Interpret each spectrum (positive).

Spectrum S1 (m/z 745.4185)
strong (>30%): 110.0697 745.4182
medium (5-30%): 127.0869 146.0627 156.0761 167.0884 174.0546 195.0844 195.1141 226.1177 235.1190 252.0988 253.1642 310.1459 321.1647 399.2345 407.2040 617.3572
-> Small ions: 127.0869 C6H11N2O+. Eluted at 3.0 min.

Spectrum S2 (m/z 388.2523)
strong (>30%): 133.0854 [C6H13O3+ (piece *CCOCCOCCO)] 177.1102 [C8H17O4+ (piece *CCOCCOCCOCCO)]
medium (5-30%): 110.0720 129.1018 136.0750 140.0711 147.0732 147.1118 170.0619 173.1254 195.0763 201.1172 221.1351 226.1175 228.1460 260.1985 327.2020 371.2237 [C16H35O9+ (NH3 lost)]
-> Likely Octaethylene glycol, OCCOCCOCCOCCOCCOCCOCCOCCO (C16H34O9, [M+NH4]+). Eluted at 3.0 min.
Chance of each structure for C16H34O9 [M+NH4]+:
  Octaethylene glycol, OCCOCCOCCOCCOCCOCCOCCOCCO: 0.81
  other: 0.19

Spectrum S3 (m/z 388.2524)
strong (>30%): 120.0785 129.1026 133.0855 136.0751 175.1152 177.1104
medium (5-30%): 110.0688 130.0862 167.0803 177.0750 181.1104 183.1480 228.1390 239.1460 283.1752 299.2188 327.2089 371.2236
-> Ion formula probably C16H38NO9+. Eluted at 3.0 min.

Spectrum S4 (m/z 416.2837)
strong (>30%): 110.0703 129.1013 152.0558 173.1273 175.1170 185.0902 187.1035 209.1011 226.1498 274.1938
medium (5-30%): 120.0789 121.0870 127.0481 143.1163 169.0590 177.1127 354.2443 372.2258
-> Not annotated. Eluted at 3.0 min.

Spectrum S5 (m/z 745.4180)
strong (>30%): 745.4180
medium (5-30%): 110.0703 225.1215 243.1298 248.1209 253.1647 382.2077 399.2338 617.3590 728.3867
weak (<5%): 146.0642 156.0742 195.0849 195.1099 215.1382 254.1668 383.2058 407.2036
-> Mass differences fit NH3 to 728.3867. Eluted at 3.1 min.

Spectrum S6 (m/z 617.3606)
strong (>30%): 617.3597 [C26H49N8O9+ (precursor)]
medium (5-30%): 115.0853 [C5H11N2O+] 225.1218 [C11H17N2O3+] 243.1312 253.1642 358.2085 [C15H28N5O5+] 399.2328 470.3087 540.0032 555.3586 [C25H47N8O6+ (CH2O3 lost)]
weak (<5%): 211.1546 [C10H19N4O+] 371.2381 382.2037 400.2381 417.2432 498.3006 [C22H40N7O6+ (C4H9NO3 lost)] 516.3115 [C22H42N7O7+ (C4H7NO2 lost)] 599.3492 [C26H47N8O8+ (H2O lost)]
-> Ion formula probably C26H49N8O9+. Eluted at 3.1 min.

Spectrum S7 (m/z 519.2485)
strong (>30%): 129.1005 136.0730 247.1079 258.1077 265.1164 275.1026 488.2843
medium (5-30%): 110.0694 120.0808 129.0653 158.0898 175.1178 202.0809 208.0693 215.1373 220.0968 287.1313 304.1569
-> Unknown. Eluted at 3.1 min.

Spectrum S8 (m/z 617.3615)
strong (>30%): 617.3619 [C26H49N8O9+ (precursor)]
medium (5-30%): 225.1214 [C11H17N2O3+] 253.1646 358.2073 399.2337 516.3123 [C22H42N7O7+ (C4H7NO2 lost)] 555.3589 [C25H47N8O6+ (CH2O3 lost)]
weak (<5%): 115.0858 [C5H11N2O+] 211.1549 [C10H19N4O+] 243.1322 254.1669 371.2374 382.2073 400.2357 417.2440 470.3081 498.3018 [C22H40N7O6+ (C4H9NO3 lost)] 599.3500 [C26H47N8O8+ (H2O lost)]
-> Ion formula probably C26H49N8O9+. Eluted at 3.1 min.

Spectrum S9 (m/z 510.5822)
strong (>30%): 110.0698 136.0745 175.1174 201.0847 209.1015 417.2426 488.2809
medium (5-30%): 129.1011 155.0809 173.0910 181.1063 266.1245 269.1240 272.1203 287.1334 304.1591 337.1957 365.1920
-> Not annotated. Eluted at 3.2 min.

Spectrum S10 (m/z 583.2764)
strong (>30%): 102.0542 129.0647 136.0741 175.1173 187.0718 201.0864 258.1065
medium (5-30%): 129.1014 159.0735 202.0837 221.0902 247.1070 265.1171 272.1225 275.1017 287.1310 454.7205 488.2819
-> Small ions: 129.0647 C5H9N2O2+, 102.0542 C4H8NO2+. Eluted at 3.2 min.

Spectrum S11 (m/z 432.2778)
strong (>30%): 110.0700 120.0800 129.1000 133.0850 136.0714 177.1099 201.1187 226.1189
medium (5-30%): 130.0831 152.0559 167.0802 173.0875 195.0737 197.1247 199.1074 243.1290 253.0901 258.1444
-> Composition C18H42NO10+; not identified further. This scan alone may not settle the call. Eluted at 3.2 min.

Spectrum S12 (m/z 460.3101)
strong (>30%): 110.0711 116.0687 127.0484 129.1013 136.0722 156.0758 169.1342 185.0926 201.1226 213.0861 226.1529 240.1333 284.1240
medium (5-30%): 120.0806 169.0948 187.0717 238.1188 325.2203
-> Small ions: 116.0687 C5H10NO2+. Eluted at 3.3 min.

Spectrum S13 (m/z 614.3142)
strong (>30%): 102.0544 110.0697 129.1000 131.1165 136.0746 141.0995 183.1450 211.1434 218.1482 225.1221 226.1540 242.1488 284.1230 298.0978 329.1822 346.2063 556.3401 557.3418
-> Small ions: 102.0544 C4H8NO2+. Eluted at 3.3 min.

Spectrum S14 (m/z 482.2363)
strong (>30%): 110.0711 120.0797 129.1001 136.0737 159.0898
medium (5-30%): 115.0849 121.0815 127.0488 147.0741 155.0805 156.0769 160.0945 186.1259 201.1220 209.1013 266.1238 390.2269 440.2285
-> Small ions: 115.0849 C5H11N2O+. Eluted at 3.3 min.

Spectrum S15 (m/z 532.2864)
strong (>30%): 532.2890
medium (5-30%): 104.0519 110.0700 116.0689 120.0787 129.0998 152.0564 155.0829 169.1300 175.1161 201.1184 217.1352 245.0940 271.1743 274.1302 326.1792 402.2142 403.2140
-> Small ions: 116.0689 C5H10NO2+. Eluted at 3.3 min.

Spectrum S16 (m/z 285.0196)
strong (>30%): 108.0432 [C6H6NO+ (C4H4ClN3OS lost)] 156.0100 [C6H6NO2S+ (C4H4ClN3 lost)]
medium (5-30%): 92.0491 [C6H6N+ (C4H4ClN3O2S lost)] 109.0462 130.0152 [C4H5ClN3+ (C6H5NO2S lost)] 157.0128
weak (<5%): 132.0128 158.0063 184.0723 285.0225
-> Tentatively Sulfachloropyridazine, Nc1ccc(S(=O)(=O)Nc2ccc(Cl)nn2)cc1 (C10H9ClN4O2S, [M+H]+). Likely class: Benzene and substituted derivatives. Eluted at 3.4 min.
Chance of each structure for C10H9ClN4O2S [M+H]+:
  Sulfachloropyridazine, Nc1ccc(S(=O)(=O)Nc2ccc(Cl)nn2)cc1: 0.52
  Sulfaclozine, Nc1ccc(S(=O)(=O)Nc2cncc(Cl)n2)cc1: 0.04
  other: 0.44

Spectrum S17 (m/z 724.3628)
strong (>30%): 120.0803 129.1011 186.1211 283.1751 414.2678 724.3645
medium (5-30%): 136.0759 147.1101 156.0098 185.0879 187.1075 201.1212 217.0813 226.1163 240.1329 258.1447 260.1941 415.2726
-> Small ions: 136.0759 C8H10NO+. Eluted at 3.5 min.

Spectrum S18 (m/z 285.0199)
strong (>30%): 108.0440 [C6H6NO+ (C4H4ClN3OS lost)] 156.0102 [C6H6NO2S+ (C4H4ClN3 lost)]
medium (5-30%): 92.0486 [C6H6N+ (C4H4ClN3O2S lost)] 109.0471 130.0155 [C4H5ClN3+ (C6H5NO2S lost)] 157.0131
weak (<5%): 132.0123 158.0073 184.0733
-> Tentatively Sulfachloropyridazine, Nc1ccc(S(=O)(=O)Nc2ccc(Cl)nn2)cc1 (C10H9ClN4O2S, [M+H]+). Likely class: Benzene and substituted derivatives. Eluted at 3.5 min.
Chance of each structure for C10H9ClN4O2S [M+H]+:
  Sulfachloropyridazine, Nc1ccc(S(=O)(=O)Nc2ccc(Cl)nn2)cc1: 0.52
  Sulfaclozine, Nc1ccc(S(=O)(=O)Nc2cncc(Cl)n2)cc1: 0.04
  other: 0.44

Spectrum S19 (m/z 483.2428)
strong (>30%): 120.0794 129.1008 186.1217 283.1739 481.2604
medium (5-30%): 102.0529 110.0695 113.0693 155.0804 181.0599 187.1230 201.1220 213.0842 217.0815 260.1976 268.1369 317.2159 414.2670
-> Unassigned. Eluted at 3.5 min.

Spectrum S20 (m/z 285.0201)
strong (>30%): 108.0438 [C6H6NO+ (C4H4ClN3OS lost)] 156.0105 [C6H6NO2S+ (C4H4ClN3 lost)]
medium (5-30%): 92.0485 [C6H6N+ (C4H4ClN3O2S lost)] 109.0471 130.0156 [C4H5ClN3+ (C6H5NO2S lost)] 157.0133
weak (<5%): 132.0121 158.0068
-> Tentatively Sulfachloropyridazine, Nc1ccc(S(=O)(=O)Nc2ccc(Cl)nn2)cc1 (C10H9ClN4O2S, [M+H]+). Likely class: Benzene and substituted derivatives. Eluted at 3.6 min.
Chance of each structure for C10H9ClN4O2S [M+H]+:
  Sulfachloropyridazine, Nc1ccc(S(=O)(=O)Nc2ccc(Cl)nn2)cc1: 0.52
  Sulfaclozine, Nc1ccc(S(=O)(=O)Nc2cncc(Cl)n2)cc1: 0.04
  other: 0.44

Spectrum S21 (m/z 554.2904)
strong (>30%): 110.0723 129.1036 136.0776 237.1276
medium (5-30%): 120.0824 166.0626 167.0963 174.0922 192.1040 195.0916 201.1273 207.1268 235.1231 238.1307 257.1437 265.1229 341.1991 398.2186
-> Unknown. Eluted at 3.7 min.

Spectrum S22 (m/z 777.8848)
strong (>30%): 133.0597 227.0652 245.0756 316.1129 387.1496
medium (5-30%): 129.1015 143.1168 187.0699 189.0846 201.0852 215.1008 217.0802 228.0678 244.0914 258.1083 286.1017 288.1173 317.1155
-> No annotation. Eluted at 3.7 min.

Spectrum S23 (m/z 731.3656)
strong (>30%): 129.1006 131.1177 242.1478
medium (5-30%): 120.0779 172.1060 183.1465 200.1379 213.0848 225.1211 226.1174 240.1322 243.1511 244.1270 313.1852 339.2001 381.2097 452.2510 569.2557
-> Small ions: 131.1177 C6H15N2O+. Ranked ion formulas (unconfirmed): C29H51N10O12+ (100% of fragment height). Eluted at 3.8 min.

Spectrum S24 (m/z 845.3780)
strong (>30%): 156.0753 [C6H10N3O2+] 343.1252 845.3788 [C37H53N10O13+ (precursor)]
medium (5-30%): 110.0704 [C5H8N3+] 229.0778 230.0768 251.1483 269.1589 331.1404 344.1242 356.1908 429.1380 462.1982 490.1935 491.1927 559.2126 577.2266 617.3022
-> Ion formula probably C37H53N10O13+. Eluted at 3.8 min.
Chance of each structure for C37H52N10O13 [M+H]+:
  CC(=O)NC(C)C(=O)NC(CC(=O)O)C(=O)NC(CC(N)=O)C(=O)NC(Cc1ccccc1)C(=O)NC(CO)C(=O)NC(CC(C)C)C(=O)NC(Cc1cnc[nH]1)C(=O)O (in silico): 0.15
  other: 0.85

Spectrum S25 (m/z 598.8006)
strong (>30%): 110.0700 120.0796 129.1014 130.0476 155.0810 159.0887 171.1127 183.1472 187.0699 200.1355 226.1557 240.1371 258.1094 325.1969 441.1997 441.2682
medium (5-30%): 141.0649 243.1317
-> Unassigned. Eluted at 3.9 min.

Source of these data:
Sample origin: Homo sapiens
Acquired on: maXis
Method: aqueous extract, maXis
Material: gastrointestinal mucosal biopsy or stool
Data set: Human dataset
MassIVE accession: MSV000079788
